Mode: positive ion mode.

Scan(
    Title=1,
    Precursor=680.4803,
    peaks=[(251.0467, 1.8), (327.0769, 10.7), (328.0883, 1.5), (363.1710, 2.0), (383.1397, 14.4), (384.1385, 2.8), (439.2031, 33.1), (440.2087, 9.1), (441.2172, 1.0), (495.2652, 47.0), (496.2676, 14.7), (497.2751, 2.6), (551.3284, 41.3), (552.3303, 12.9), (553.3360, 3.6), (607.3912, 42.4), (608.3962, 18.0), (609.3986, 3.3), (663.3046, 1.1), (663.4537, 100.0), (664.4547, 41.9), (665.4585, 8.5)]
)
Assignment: [M+NH4]+ of C42H63O4P; probably Tris(2,4-di-tert-butylphenyl)phosphate, CC(C)(C)c1ccc(OP(=O)(Oc2ccc(C(C)(C)C)cc2C(C)(C)C)Oc2ccc(C(C)(C)C)cc2C(C)(C)C)c(C(C)(C)C)c1 or a near isomer. Class: Organic phosphoric acids and derivatives. (p = 0.85). RT = 14.5 min.
Annotated peaks: 383.1397 C22H24O4P+; 439.2031 C26H32O4P+; 495.2652 C30H40O4P+; 551.3284 C34H48O4P+; 607.3912 C38H56O4P+ loss of C4H11N; 663.4537 C42H64O4P+ loss of NH3
Structure candidates for C42H63O4P [M+NH4]+, most likely first: Tris(2,4-di-tert-butylphenyl)phosphate, CC(C)(C)c1ccc(OP(=O)(Oc2ccc(C(C)(C)C)cc2C(C)(C)C)Oc2ccc(C(C)(C)C)cc2C(C)(C)C)c(C(C)(C)C)c1: 0.40; something else: 0.60

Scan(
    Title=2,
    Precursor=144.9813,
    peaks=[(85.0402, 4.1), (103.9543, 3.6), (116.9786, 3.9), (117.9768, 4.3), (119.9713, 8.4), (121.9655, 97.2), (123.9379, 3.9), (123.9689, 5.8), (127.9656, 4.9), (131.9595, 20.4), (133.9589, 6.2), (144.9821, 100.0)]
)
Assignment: Likely inorganic or metal-containing ion. (p = 0.80). RT = 14.3 min

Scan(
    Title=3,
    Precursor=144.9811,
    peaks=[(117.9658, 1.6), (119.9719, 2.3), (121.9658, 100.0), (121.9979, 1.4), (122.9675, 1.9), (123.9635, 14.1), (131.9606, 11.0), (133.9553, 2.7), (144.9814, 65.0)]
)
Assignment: Likely inorganic or metal-containing ion. (p = 0.80). RT = 14.6 min

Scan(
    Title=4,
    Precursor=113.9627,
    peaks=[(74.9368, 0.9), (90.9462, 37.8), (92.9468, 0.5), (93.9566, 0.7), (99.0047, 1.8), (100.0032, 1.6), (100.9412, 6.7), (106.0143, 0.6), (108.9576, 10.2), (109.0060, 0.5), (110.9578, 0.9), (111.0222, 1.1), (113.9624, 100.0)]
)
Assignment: Likely inorganic or metal-containing ion. A better scan would help confirm this. (p = 0.74). RT = 14.7 min

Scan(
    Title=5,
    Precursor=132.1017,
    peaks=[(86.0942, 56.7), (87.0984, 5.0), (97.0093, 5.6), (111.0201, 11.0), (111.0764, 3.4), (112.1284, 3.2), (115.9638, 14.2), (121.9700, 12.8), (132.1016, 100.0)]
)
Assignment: Ion formula C6H14NO2+; adduct and structure open. A better scan would help confirm this. RT = 14.3 min

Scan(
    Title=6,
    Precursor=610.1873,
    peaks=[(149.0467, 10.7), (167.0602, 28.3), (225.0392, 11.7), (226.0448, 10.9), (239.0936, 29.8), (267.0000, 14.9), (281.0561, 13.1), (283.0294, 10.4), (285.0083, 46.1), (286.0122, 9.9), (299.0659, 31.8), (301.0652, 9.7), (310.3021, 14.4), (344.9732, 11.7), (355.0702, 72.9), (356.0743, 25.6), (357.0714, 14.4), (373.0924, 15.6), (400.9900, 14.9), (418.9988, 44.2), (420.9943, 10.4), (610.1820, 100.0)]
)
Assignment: Likely siloxane background ion. A better scan would help confirm this. (p = 0.93). RT = 14.2 min

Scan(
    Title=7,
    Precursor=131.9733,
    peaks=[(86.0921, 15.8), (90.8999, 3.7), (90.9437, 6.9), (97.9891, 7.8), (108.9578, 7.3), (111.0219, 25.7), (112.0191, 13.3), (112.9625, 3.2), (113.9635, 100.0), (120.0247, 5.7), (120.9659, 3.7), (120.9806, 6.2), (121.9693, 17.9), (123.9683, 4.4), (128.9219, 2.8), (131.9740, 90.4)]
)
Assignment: Likely inorganic or metal-containing ion. (p = 0.80). RT = 14.7 min

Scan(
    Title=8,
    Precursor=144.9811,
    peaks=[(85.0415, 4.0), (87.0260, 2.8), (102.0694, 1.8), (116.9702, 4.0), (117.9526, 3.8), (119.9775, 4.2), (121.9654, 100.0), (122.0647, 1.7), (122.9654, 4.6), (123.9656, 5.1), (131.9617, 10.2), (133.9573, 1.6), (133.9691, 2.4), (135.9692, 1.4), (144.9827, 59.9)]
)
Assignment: Likely inorganic or metal-containing ion. (p = 0.80). RT = 14.7 min

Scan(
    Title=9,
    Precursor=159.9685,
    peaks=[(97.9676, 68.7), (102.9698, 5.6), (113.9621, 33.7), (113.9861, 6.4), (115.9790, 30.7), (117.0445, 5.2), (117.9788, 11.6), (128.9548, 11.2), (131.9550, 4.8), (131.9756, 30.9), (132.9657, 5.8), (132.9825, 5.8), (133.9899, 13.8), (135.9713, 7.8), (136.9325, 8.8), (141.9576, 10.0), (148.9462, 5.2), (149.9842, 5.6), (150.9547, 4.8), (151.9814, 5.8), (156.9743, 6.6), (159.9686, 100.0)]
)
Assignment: Likely inorganic or metal-containing ion. (p = 0.80). RT = 14.7 min

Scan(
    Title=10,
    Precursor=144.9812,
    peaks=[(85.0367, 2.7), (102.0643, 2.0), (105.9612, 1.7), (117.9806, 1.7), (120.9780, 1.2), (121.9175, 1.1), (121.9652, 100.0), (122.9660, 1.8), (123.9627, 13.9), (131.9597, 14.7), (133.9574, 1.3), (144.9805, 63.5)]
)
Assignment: Likely inorganic or metal-containing ion. (p = 0.80). RT = 14.6 min

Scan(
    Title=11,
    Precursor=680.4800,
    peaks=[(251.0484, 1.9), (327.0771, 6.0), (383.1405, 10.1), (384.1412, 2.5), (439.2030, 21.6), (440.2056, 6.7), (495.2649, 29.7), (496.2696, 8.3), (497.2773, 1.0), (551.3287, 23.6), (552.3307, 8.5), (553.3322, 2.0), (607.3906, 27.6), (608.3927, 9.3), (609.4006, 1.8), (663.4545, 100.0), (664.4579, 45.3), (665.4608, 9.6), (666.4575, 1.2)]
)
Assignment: [M+NH4]+ of C42H63O4P; probably Tris(2,4-di-tert-butylphenyl)phosphate, CC(C)(C)c1ccc(OP(=O)(Oc2ccc(C(C)(C)C)cc2C(C)(C)C)Oc2ccc(C(C)(C)C)cc2C(C)(C)C)c(C(C)(C)C)c1 or a near isomer. Class: Organic phosphoric acids and derivatives. (p = 0.85). RT = 14.5 min.
Annotated peaks: 383.1405 C22H24O4P+; 439.2030 C26H32O4P+; 495.2649 C30H40O4P+; 551.3287 C34H48O4P+; 607.3906 C38H56O4P+ loss of C4H11N; 663.4545 C42H64O4P+ loss of NH3
Structure candidates for C42H63O4P [M+NH4]+, most likely first: Tris(2,4-di-tert-butylphenyl)phosphate, CC(C)(C)c1ccc(OP(=O)(Oc2ccc(C(C)(C)C)cc2C(C)(C)C)Oc2ccc(C(C)(C)C)cc2C(C)(C)C)c(C(C)(C)C)c1: 0.39; something else: 0.61

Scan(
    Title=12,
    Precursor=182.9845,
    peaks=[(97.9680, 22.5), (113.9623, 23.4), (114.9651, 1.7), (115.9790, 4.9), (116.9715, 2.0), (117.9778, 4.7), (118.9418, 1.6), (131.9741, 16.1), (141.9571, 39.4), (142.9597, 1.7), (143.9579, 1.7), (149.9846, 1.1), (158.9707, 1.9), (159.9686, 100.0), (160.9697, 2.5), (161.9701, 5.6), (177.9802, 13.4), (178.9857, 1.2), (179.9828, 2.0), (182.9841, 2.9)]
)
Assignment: Likely inorganic or metal-containing ion. (p = 0.80). RT = 14.7 min

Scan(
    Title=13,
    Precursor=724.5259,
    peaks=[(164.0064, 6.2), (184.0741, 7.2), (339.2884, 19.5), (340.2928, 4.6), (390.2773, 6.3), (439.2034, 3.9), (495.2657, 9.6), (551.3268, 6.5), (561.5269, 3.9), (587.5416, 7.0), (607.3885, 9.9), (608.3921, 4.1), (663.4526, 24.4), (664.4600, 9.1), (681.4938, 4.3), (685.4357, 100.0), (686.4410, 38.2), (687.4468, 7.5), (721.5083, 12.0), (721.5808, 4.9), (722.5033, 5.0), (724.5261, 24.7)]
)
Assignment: Tentative composition C39H76NNaO7P+. Much of the strong signal is not assigned to this ion. RT = 14.5 min

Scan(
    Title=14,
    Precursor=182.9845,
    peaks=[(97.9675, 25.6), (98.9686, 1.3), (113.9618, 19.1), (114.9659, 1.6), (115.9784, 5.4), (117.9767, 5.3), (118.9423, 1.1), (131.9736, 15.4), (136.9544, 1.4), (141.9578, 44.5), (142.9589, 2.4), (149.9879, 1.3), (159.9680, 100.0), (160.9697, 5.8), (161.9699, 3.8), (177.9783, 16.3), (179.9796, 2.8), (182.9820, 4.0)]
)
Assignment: Likely inorganic or metal-containing ion. (p = 0.80). RT = 14.7 min

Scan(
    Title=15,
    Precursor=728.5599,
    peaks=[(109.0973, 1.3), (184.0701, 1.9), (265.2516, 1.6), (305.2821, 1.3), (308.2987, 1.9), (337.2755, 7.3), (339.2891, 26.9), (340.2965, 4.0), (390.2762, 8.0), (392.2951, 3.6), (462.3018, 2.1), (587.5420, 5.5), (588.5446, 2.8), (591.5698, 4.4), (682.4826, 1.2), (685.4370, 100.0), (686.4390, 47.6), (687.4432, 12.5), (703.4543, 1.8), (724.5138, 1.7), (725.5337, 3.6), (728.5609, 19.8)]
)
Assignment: Ion formula C41H79NO7P+; adduct and structure open. Much of the strong signal is not assigned to this ion. RT = 14.5 min

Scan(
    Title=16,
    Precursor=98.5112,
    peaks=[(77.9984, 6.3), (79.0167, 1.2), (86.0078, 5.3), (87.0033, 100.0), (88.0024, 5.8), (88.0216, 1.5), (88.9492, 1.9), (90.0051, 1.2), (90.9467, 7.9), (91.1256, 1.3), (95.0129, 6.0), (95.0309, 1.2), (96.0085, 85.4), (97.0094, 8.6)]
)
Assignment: No confident match or formula. RT = 14.7 min

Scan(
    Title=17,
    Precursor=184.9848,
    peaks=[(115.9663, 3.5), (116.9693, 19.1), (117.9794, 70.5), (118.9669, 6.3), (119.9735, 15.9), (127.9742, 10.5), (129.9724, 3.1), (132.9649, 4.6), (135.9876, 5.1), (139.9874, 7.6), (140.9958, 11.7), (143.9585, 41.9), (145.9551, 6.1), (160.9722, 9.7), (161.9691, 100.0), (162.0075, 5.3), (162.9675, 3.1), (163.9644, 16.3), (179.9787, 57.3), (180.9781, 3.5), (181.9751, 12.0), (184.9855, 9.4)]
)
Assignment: Likely inorganic or metal-containing ion. (p = 0.80). RT = 14.7 min

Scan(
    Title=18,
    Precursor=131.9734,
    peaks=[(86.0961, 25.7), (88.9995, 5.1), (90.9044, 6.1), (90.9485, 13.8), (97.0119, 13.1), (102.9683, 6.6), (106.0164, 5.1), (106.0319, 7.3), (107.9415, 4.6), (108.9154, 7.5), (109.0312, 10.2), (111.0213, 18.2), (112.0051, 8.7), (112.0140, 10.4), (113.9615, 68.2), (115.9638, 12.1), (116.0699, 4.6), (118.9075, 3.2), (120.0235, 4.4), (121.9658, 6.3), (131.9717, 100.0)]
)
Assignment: Likely inorganic or metal-containing ion. (p = 0.80). RT = 14.7 min

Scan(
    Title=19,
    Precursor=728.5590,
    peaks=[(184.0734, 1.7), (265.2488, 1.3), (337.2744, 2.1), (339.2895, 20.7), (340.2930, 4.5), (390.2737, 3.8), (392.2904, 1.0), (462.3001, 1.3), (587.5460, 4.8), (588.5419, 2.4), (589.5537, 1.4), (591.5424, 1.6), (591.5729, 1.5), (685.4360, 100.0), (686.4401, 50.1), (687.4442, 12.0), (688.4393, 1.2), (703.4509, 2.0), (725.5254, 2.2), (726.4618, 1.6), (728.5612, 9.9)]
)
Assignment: Tentative composition C41H79NO7P+. Much of the strong signal is not assigned to this ion. RT = 14.5 min

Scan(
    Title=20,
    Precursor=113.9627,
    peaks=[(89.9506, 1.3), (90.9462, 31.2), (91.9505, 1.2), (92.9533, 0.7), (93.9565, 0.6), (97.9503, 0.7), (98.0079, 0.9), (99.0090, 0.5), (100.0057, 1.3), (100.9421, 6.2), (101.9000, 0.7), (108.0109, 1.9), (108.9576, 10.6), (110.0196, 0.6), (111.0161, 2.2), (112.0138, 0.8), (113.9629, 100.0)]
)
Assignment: Likely inorganic or metal-containing ion. (p = 0.80). RT = 14.7 min

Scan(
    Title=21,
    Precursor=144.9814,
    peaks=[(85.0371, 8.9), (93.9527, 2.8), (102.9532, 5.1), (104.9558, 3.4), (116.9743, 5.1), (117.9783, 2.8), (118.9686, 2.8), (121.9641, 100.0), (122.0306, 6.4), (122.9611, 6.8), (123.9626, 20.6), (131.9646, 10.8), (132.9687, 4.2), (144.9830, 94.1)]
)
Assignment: Likely inorganic or metal-containing ion. (p = 0.80). RT = 14.2 min

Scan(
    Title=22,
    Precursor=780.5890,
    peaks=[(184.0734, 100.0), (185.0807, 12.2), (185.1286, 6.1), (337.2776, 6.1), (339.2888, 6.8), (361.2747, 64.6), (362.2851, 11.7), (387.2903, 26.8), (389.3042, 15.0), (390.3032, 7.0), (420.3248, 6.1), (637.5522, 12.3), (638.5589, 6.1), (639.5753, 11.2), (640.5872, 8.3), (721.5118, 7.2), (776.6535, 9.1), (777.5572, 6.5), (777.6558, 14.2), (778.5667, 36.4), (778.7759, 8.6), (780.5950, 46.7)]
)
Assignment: Tentative composition C45H83NO7P+. Class: Glycerophospholipids. (p = 0.75). RT = 14.3 min.
Annotated peaks: 185.0807 C9H13O4+; 339.2888 C21H39O3+; 361.2747 C23H37O3+; 362.2851 C26H36N+; 387.2903 C25H39O3+; 389.3042 C25H41O3+; 638.5589 C39H77NO3P+; 721.5118 C42H74O7P+ loss of C3H9N; 780.5950 precursor

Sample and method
Organism or sample type: Homo sapiens
Mass spectrometer: maXis
Preparation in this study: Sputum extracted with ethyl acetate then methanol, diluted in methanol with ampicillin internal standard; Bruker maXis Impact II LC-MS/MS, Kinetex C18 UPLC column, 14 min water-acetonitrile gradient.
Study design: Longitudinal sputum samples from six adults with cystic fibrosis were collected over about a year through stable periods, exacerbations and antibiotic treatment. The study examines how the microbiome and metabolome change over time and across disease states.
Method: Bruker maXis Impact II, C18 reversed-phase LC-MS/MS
Extract: ethyl acetate and methanol
Material: sputum
Clinical group: cystic fibrosis
Dataset: Longitudinal CF Sputum Samples
MassIVE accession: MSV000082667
